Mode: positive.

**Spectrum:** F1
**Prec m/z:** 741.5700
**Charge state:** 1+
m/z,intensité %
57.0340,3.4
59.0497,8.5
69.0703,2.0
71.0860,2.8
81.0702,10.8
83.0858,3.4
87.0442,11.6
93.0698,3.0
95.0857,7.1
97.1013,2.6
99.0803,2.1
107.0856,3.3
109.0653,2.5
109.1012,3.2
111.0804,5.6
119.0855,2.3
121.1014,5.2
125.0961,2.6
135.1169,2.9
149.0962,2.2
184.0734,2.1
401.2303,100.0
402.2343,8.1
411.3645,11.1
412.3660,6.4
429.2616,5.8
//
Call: Ranked ion formulas (unconfirmed): C46H77O7+ (95% of fragment height). Small ions: 95.0857 C7H11+, 87.0442 C4H7O2+, 81.0702 C6H9+, 59.0497 C3H7O+. It comes off at 430 s.

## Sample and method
Species: Homo sapiens
Instrument: Q Exactive
Preparation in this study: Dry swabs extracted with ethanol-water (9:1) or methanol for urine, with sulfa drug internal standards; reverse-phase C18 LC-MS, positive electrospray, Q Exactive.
Method: C18 positive ESI, Q Exactive
Extract: ethanol-water (9:1)
Material: arm skin
Clinical group: healthy
Dataset: Amerindians UrbanizationGradient
Repository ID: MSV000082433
